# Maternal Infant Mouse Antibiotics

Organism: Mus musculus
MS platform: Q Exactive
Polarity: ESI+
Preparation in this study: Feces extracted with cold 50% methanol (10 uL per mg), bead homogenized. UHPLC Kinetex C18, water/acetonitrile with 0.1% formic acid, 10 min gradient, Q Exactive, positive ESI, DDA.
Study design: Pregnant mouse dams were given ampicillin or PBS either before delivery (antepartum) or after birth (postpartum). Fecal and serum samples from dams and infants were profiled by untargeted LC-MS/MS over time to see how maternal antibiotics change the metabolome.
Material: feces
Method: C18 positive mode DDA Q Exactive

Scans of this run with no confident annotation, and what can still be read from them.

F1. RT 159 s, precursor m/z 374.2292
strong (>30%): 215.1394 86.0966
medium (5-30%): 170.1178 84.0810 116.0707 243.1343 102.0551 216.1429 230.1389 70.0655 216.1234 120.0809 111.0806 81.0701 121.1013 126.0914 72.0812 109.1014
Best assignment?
C17H32N3O6+; most likely C17H31N3O6 as [M+H]+. No structure assigned. Confidence 0.87.
Peaks: 70.0655: C4H8N+; 72.0812: C4H10N+; 81.0701: C6H9+; 84.0810: C5H10N+; 86.0966: C5H12N+; 102.0551: C4H8NO2+; 109.1014: C8H13+; 111.0806: C7H11O+; 116.0707: C5H10NO2+; 120.0809: C8H10N+; 126.0914: C7H12NO+; 170.1178: C9H16NO2+; 215.1394: C10H19N2O3+ loss of C7H13NO3; 216.1234: C10H18NO4+ loss of C7H14N2O2; 230.1389: C11H20NO4+ loss of C6H12N2O2; 243.1343: C11H19N2O4+ loss of C6H13NO2

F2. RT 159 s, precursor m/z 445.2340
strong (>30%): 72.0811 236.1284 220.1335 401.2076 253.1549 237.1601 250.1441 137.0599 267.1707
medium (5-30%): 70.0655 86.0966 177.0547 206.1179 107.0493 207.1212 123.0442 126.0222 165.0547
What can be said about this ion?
Tentative composition C24H33N2O6+. Confidence 0.55.
Peaks: 70.0655: C4H8N+; 72.0811: C4H10N+; 86.0966: C5H12N+; 107.0493: C7H7O+; 123.0442: C7H7O2+; 137.0599: C8H9O2+; 165.0547: C9H9O3+; 177.0547: C10H9O3+; 206.1179: C12H16NO2+; 220.1335: C13H18NO2+; 236.1284: C13H18NO3+; 237.1601: C13H21N2O2+; 250.1441: C14H20NO3+ loss of C10H13NO3; 253.1549: C13H21N2O3+ loss of C11H12O3; 267.1707: C14H23N2O3+ loss of C10H10O3; 401.2076: C22H29N2O5+ loss of C2H4O
Candidates for C24H32N2O6 [M+H]+, with the chance of each: JBIR-94, COc1cc(CCC(=O)NCCCCNC(=O)CCc2ccc(O)c(OC)c2)ccc1O (39%); other (61%)

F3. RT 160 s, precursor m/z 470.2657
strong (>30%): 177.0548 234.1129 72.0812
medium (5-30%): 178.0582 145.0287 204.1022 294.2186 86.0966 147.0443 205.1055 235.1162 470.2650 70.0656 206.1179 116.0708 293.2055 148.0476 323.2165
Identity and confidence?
C26H36N3O5+; most likely C26H35N3O5 as [M+H]+. No structure assigned. Confidence 0.87.
Peaks: 70.0656: C4H8N+; 72.0812: C4H10N+; 86.0966: C5H12N+; 116.0708: C5H10NO2+; 145.0287: C9H5O2+; 147.0443: C9H7O2+; 177.0548: C10H9O3+; 204.1022: C12H14NO2+; 206.1179: C12H16NO2+; 234.1129: C13H16NO3+; 294.2186: C16H28N3O2+ loss of C10H8O3; 470.2650: precursor
Candidates for C26H35N3O5 [M+H]+, with the chance of each: COc1cc(C=CC(=O)N(CCCCN)CCCNC(=O)CCc2ccc(O)cc2)ccc1O (in silico) (9%); COc1cc(C=CC(=O)NCCCCNCCCNC(=O)CCc2ccc(O)cc2)ccc1O (in silico) (7%); other (84%)

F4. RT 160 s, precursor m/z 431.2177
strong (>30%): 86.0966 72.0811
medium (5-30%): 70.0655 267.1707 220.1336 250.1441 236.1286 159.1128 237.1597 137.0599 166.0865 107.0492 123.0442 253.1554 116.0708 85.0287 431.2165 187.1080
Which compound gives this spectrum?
C23H31N2O6+; most likely C23H30N2O6 as [M+H]+. No structure assigned. Confidence 0.76.
Peaks: 70.0655: C4H8N+; 72.0811: C4H10N+; 85.0287: C4H5O2+; 86.0966: C5H12N+; 107.0492: C7H7O+; 116.0708: C5H10NO2+; 123.0442: C7H7O2+; 137.0599: C8H9O2+; 159.1128: C7H15N2O2+; 166.0865: C9H12NO2+; 187.1080: C8H15N2O3+; 220.1336: C13H18NO2+; 236.1286: C13H18NO3+ loss of C10H13NO3; 237.1597: C13H21N2O2+ loss of C10H10O4; 250.1441: C14H20NO3+ loss of C9H11NO3; 253.1554: C13H21N2O3+ loss of C10H10O3; 267.1707: C14H23N2O3+ loss of C9H8O3; 431.2165: precursor

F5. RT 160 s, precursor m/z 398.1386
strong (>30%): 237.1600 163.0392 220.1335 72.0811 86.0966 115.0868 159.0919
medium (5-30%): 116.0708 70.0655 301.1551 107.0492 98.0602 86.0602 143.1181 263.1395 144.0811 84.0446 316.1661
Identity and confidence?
Tentative composition C17H24N3O6S+. Confidence 0.55.
Peaks: 70.0655: C4H8N+; 72.0811: C4H10N+; 84.0446: C4H6NO+; 86.0602: C4H8NO+; 86.0966: C5H12N+; 98.0602: C5H8NO+; 107.0492: C7H7O+; 115.0868: C5H11N2O+; 116.0708: C5H10NO2+; 143.1181: C7H15N2O+; 144.0811: C10H10N+; 159.0919: C10H11N2+; 163.0392: C9H7O3+; 220.1335: C13H18NO2+ loss of C4H6N2O4S; 237.1600: C13H21N2O2+ loss of C4H3NO4S; 263.1395: C14H19N2O3+ loss of C3H5NO3S; 301.1551: C17H21N2O3+ loss of H3NO3S; 316.1661: C17H22N3O3+ loss of H2O3S

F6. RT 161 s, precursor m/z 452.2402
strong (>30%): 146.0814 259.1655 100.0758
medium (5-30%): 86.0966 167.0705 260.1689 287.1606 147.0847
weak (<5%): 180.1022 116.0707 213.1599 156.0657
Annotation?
C22H34N3O7+; most likely C22H33N3O7 as [M+H]+. No structure assigned. Confidence 0.88.
Peaks: 86.0966: C5H12N+; 100.0758: C5H10NO+; 116.0707: C5H10NO2+; 146.0814: C6H12NO3+; 156.0657: C7H10NO3+; 167.0705: C9H11O3+; 180.1022: C10H14NO2+; 213.1599: C11H21N2O2+; 259.1655: C12H23N2O4+ loss of C10H11NO3; 287.1606: C13H23N2O5+ loss of C9H11NO2

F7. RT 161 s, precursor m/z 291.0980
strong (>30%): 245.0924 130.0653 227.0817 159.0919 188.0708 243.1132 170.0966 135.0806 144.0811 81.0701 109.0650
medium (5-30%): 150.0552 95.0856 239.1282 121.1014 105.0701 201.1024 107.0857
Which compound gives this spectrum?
Tentatively Malonyltryptophan, O=C(O)CC(=O)NC(Cc1c[nH]c2ccccc12)C(=O)O (C14H14N2O5, [M+H]+). Class: Carboxylic acids and derivatives. This scan alone may not settle the call. Confidence 0.63.
Peaks: 81.0701: C6H9+; 95.0856: C7H11+ loss of C7H4N2O5; 105.0701: C8H9+ loss of C6H6N2O5; 107.0857: C8H11+ loss of C6H4N2O5; 109.0650: C7H9O+ loss of C7H6N2O4; 130.0653: C9H8N+ loss of C5H7NO5; 135.0806: C9H11O+ loss of C5H4N2O4; 144.0811: C10H10N+ loss of C4H5NO5; 150.0552: C8H8NO2+ loss of C6H7NO3; 159.0919: C10H11N2+ loss of C4H4O5; 170.0966: C12H12N+ loss of C2H3NO5; 188.0708: C11H10NO2+ loss of C3H5NO3; 201.1024: C12H13N2O+ loss of C2H2O4; 227.0817: C13H11N2O2+ loss of CH2O2 + H2O; 245.0924: C13H13N2O3+ loss of CH2O2
Candidates for C14H14N2O5 [M+H]+, with the chance of each: Malonyltryptophan, O=C(O)CC(=O)NC(Cc1c[nH]c2ccccc12)C(=O)O (63%); other (37%)

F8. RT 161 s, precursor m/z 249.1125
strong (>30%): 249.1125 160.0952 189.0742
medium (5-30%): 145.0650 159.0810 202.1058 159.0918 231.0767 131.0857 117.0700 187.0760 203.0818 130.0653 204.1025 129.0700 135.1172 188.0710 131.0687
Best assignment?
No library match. No confident formula. Neutral losses: C5H8O4 to 117.0700. Small ions: 159.0918 C10H11N2+, 135.1172 C10H15+, 131.0857 C10H11+, 130.0653 C9H8N+, 129.0700 C10H9+, 117.0700 C9H9+. Often a marker: 159.0918 (tryptophan immonium), 130.0653 (indole methylene); isomers are possible.

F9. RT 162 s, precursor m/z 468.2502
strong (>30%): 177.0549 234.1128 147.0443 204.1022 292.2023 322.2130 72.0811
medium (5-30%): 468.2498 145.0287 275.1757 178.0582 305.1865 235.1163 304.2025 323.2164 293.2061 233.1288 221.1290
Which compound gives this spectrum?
[M+H]+ of C26H33N3O5; a weak lead is COc1cc(C=CC(=O)NCCCCN(CCCN)C(=O)C=Cc2ccc(O)cc2)ccc1O or something close to it. Confidence 0.53.
Peaks: 72.0811: C4H10N+; 145.0287: C9H5O2+; 147.0443: C9H7O2+; 177.0549: C10H9O3+; 204.1022: C12H14NO2+; 221.1290: C12H17N2O2+; 233.1288: C13H17N2O2+; 234.1128: C13H16NO3+; 275.1757: C16H23N2O2+ loss of C10H11NO3; 292.2023: C16H26N3O2+ loss of C10H8O3; 304.2025: C17H26N3O2+ loss of C9H8O3; 305.1865: C17H25N2O3+ loss of C9H9NO2; 322.2130: C17H28N3O3+ loss of C9H6O2; 468.2498: precursor
Candidates for C26H33N3O5 [M+H]+, with the chance of each: COc1cc(C=CC(=O)NCCCCN(CCCN)C(=O)C=Cc2ccc(O)cc2)ccc1O (12%); COc1cc(C=CC(=O)NCCCCNCCCNC(=O)C=Cc2ccc(O)cc2)ccc1O (11%); COc1cc(C=CC(=O)N(CCCCN)CCCNC(=O)C=Cc2ccc(O)cc2)ccc1O (10%); COc1cc(C=CC(=O)NCCCNCCCCNC(=O)C=Cc2ccc(O)cc2)ccc1O (5%); other (62%)

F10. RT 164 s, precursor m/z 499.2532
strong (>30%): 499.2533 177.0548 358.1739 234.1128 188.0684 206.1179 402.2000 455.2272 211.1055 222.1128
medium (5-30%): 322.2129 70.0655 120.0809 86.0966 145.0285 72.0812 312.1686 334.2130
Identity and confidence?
C24H36N4NaO6+; most likely C24H36N4O6 as [M+Na]+. No structure assigned. Confidence 0.76.
Peaks: 70.0655: C4H8N+; 72.0812: C4H10N+; 86.0966: C5H12N+; 120.0809: C8H10N+; 145.0285: C9H5O2+; 177.0548: C10H9O3+; 188.0684: C9H11NNaO2+; 206.1179: C12H16NO2+; 211.1055: C8H16N2NaO3+; 222.1128: C12H16NO3+; 234.1128: C13H16NO3+; 312.1686: C16H23N3NaO2+ loss of C8H13NO4; 322.2129: C17H28N3O3+ loss of C7H8NNaO3; 334.2130: C18H28N3O3+ loss of C6H8NNaO3; 358.1739: C17H25N3NaO4+ loss of C7H11NO2; 402.2000: C19H29N3NaO5+ loss of C5H7NO; 455.2272: C22H32N4NaO5+ loss of C2H4O; 499.2533: precursor

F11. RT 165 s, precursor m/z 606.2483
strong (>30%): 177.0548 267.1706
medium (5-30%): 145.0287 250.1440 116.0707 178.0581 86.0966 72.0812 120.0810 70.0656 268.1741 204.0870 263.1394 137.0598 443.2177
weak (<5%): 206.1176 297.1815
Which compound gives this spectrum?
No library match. Formula candidates: C29H40N3O9S+ (95% of fragment height). Small ions: 120.0810 C8H10N+, 116.0707 C5H10NO2+, 86.0966 C5H12N+, 72.0812 C4H10N+, 70.0656 C4H8N+.

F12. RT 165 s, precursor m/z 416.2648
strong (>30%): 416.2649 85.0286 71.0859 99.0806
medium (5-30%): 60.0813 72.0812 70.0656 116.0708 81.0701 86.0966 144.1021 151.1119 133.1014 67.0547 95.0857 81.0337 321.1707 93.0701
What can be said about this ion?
Tentatively the lipid CAR 14:2;O3 (C21H37NO7, [M+H]+). Confidence 0.58.
Peaks: 60.0813: C3H10N+; 67.0547: C5H7+; 70.0656: C4H8N+; 71.0859: C5H11+; 72.0812: C4H10N+; 81.0337: C5H5O+; 81.0701: C6H9+; 85.0286: C4H5O2+; 86.0966: C5H12N+; 93.0701: C7H9+; 95.0857: C7H11+; 99.0806: C6H11O+; 116.0708: C5H10NO2+; 133.1014: C10H13+; 144.1021: C7H14NO2+; 151.1119: C10H15O+; 321.1707: C18H25O5+ loss of C3H13NO2; 416.2649: precursor

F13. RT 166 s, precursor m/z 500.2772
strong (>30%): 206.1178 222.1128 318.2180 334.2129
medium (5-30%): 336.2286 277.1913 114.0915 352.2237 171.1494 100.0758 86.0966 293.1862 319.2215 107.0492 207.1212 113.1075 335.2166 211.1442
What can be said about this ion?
C27H38N3O6+; most likely C27H37N3O6 as [M+H]+. No structure assigned. Confidence 0.80.
Peaks: 86.0966: C5H12N+; 100.0758: C5H10NO+; 107.0492: C7H7O+; 113.1075: C6H13N2+; 114.0915: C6H12NO+; 171.1494: C9H19N2O+; 206.1178: C12H16NO2+; 211.1442: C11H19N2O2+; 222.1128: C12H16NO3+; 277.1913: C16H25N2O2+; 293.1862: C16H25N2O3+; 318.2180: C18H28N3O2+ loss of C9H10O4; 334.2129: C18H28N3O3+ loss of C9H10O3; 336.2286: C18H30N3O3+ loss of C9H8O3; 352.2237: C18H30N3O4+ loss of C9H8O2
Candidates for C27H37N3O6 [M+H]+, with the chance of each: CC(=O)NCCCCN(CCCNC(=O)CCc1ccc(O)cc1)C(=O)CCc1ccc(O)c(O)c1 (in silico) (11%); CC(=O)NCCCCN(CCCNC(=O)CCc1ccc(O)c(O)c1)C(=O)CCc1ccc(O)cc1 (in silico) (3%); other (86%)

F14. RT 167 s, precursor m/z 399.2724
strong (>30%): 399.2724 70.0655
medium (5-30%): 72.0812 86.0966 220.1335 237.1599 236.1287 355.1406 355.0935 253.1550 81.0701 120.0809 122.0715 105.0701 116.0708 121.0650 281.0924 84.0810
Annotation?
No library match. No confident formula. Small ions: 122.0715 C6H8N3+, 121.0650 C8H9O+, 120.0809 C8H10N+, 116.0708 C5H10NO2+, 105.0701 C8H9+, 86.0966 C5H12N+, 84.0810 C5H10N+, 81.0701 C6H9+, 72.0812 C4H10N+, 70.0655 C4H8N+. Often a marker: 86.0966 (leucine or isoleucine immonium), 70.0655 (proline immonium); isomers are possible.

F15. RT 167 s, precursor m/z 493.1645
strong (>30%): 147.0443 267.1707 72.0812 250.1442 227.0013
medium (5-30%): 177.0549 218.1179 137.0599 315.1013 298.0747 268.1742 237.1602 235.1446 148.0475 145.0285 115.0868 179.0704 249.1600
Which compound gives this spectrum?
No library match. Formula candidates: C23H29N2O8S+ (97% of fragment height). Under C23H29N2O8S+: fragments: 298.0747 C13H16NO5S+, 267.1707 C14H23N2O3+, 250.1442 C14H20NO3+, 249.1600 C14H21N2O2+, 237.1602 C13H21N2O2+, 235.1446 C13H19N2O2+, 227.0013 C9H7O5S+, 218.1179 C13H16NO2+, 179.0704 C10H11O3+, 177.0549 C10H9O3+, 147.0443 C9H7O2+, 145.0285 C9H5O2+, 137.0599 C8H9O2+, 115.0868 C5H11N2O+, 72.0812 C4H10N+.

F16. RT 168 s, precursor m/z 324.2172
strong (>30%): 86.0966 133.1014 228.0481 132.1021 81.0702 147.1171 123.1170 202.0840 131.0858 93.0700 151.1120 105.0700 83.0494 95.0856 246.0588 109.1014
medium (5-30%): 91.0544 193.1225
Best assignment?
[M+H]+ of C18H29NO4; probably JA-L-Ile, CCC=CCC1C(=O)CCC1CC(=O)NC(C(=O)O)C(C)CC or a near isomer. Class: Carboxylic acids and derivatives. Confidence 0.87.
Peaks: 81.0702: C6H9+; 83.0494: C5H7O+; 86.0966: C5H12N+; 91.0544: C7H7+; 93.0700: C7H9+; 95.0856: C7H11+; 105.0700: C8H9+; 109.1014: C8H13+; 123.1170: C9H15+; 131.0858: C10H11+ loss of C8H19NO4; 132.1021: C6H14NO2+ loss of C12H16O2; 133.1014: C10H13+ loss of C8H17NO4; 147.1171: C11H15+ loss of C7H15NO4; 151.1120: C10H15O+ loss of C8H15NO3; 193.1225: C12H17O2+ loss of C6H13NO2
Candidates for C18H29NO4 [M+H]+, with the chance of each: JA-L-Ile, CCC=CCC1C(=O)CCC1CC(=O)NC(C(=O)O)C(C)CC (87%); CCC=CCC1C(=O)CCC1CC(=O)NC(CC(C)C)C(=O)O (3%); other (10%)

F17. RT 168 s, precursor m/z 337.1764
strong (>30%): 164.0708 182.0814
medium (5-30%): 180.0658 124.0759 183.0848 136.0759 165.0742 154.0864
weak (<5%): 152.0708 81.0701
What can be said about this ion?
C17H25N2O5+; most likely C17H24N2O5 as [M+H]+. No structure assigned. This scan alone may not settle the call. Confidence 0.80.
Peaks: 81.0701: C6H9+; 124.0759: C7H10NO+; 136.0759: C8H10NO+; 152.0708: C8H10NO2+ loss of C9H15NO3; 154.0864: C8H12NO2+ loss of C9H13NO3; 164.0708: C9H10NO2+ loss of C8H15NO3; 180.0658: C9H10NO3+ loss of C8H15NO2; 182.0814: C9H12NO3+ loss of C8H13NO2

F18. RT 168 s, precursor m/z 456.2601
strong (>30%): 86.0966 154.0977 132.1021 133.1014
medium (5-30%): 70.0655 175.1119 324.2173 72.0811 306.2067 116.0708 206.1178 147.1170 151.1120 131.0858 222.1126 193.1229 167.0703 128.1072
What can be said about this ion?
C23H38NO8+; most likely C23H37NO8 as [M+H]+. No structure assigned. Class: Carboxylic acids and derivatives. Confidence 0.76.
Peaks: 70.0655: C4H8N+; 72.0811: C4H10N+; 86.0966: C5H12N+; 116.0708: C5H10NO2+; 128.1072: C7H14NO+; 131.0858: C10H11+; 132.1021: C6H14NO2+; 133.1014: C10H13+; 147.1170: C11H15+; 151.1120: C10H15O+; 167.0703: C9H11O3+; 175.1119: C12H15O+; 193.1229: C12H17O2+; 206.1178: C12H16NO2+; 222.1126: C12H16NO3+; 306.2067: C18H28NO3+ loss of C5H10O5; 324.2173: C18H30NO4+ loss of C5H8O4
Candidates for C23H37NO8 [M+H]+, with the chance of each: CCC=CCC1C(=O)CCC1CC(=O)NC(C(=O)OC1OCC(O)C(O)C1O)C(C)CC (in silico) (15%); other (85%)

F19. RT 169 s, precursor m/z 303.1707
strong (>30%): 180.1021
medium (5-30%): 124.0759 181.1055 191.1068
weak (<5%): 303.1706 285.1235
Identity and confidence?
Tentative composition C17H23N2O3+. Confidence 0.53.
Peaks: 124.0759: C7H10NO+ loss of C10H13NO2; 180.1021: C10H14NO2+ loss of C7H9NO; 191.1068: C12H15O2+ loss of C5H8N2O; 303.1706: precursor

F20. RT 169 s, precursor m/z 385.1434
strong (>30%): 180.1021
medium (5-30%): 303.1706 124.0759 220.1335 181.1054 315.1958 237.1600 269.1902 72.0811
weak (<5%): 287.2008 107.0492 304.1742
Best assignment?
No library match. Formula candidates: C17H25N2O6S+ (69% of fragment height). Small ions: 124.0759 C7H10NO+, 72.0811 C4H10N+.

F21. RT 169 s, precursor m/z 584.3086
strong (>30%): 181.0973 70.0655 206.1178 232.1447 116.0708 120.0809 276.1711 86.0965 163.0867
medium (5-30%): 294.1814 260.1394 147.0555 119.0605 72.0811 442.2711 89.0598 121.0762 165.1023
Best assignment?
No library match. Formula candidates: C30H42N5O7+ (100% of fragment height). Small ions: 165.1023 C9H13N2O+, 121.0762 C7H9N2+, 120.0809 C8H10N+, 119.0605 C7H7N2+, 116.0708 C5H10NO2+, 89.0598 C4H9O2+, 86.0965 C5H12N+, 72.0811 C4H10N+, 70.0655 C4H8N+. Often a marker: 120.0809 (phenylalanine immonium), 89.0598 (polyethylene glycol unit), 86.0965 (leucine or isoleucine immonium); isomers are possible.

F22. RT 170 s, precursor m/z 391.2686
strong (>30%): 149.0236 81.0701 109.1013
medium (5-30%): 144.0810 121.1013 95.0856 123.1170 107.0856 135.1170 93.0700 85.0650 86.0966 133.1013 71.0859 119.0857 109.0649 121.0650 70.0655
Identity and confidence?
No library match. No confident formula. Small ions: 144.0810 C10H10N+, 135.1170 C10H15+, 133.1013 C10H13+, 123.1170 C9H15+, 121.0650 C8H9O+, 119.0857 C9H11+, 109.1013 C8H13+, 109.0649 C7H9O+, 107.0856 C8H11+, 95.0856 C7H11+, 93.0700 C7H9+, 86.0966 C5H12N+, 85.0650 C5H9O+, 81.0701 C6H9+, 71.0859 C5H11+, 70.0655 C4H8N+. Often a marker: 86.0966 (leucine or isoleucine immonium); isomers are possible.

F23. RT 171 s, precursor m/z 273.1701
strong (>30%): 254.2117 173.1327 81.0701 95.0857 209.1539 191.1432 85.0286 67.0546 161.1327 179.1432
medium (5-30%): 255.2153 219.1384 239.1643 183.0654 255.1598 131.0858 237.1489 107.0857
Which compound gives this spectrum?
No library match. No confident formula. Neutral losses: H2O to 255.1598, 2 H2O to 237.1489, 3 H2O to 219.1384, CH2O2 + H2O to 209.1539. Small ions: 107.0857 C8H11+, 95.0857 C7H11+, 85.0286 C4H5O2+, 81.0701 C6H9+, 67.0546 C5H7+.

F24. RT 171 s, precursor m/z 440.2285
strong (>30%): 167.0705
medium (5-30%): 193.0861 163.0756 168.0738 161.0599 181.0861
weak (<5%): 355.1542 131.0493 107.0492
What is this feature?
Tentatively 5,5'-Dimethoxysecoisolariciresinol, COc1cc(CC(CO)C(CO)Cc2cc(OC)c(O)c(OC)c2)cc(OC)c1O (C22H30O8, [M+NH4]+). Confidence 0.54.
Peaks: 107.0492: C7H7O+; 131.0493: C9H7O+; 161.0599: C10H9O2+; 163.0756: C10H11O2+; 167.0705: C9H11O3+; 181.0861: C10H13O3+; 193.0861: C11H13O3+; 355.1542: C21H23O5+ loss of CH11NO3
Candidates for C22H30O8 [M+NH4]+, with the chance of each: 5,5'-Dimethoxysecoisolariciresinol, COc1cc(CC(CO)C(CO)Cc2cc(OC)c(O)c(OC)c2)cc(OC)c1O (54%); other (46%)

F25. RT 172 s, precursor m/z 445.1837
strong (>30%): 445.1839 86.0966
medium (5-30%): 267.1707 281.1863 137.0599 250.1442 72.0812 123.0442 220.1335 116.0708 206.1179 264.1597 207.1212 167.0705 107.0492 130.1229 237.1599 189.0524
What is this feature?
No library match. No confident formula. Small ions: 167.0705 C9H11O3+, 137.0599 C8H9O2+, 130.1229 C7H16NO+, 123.0442 C7H7O2+, 116.0708 C5H10NO2+, 107.0492 C7H7O+, 86.0966 C5H12N+, 72.0812 C4H10N+. Often a marker: 86.0966 (leucine or isoleucine immonium); isomers are possible.
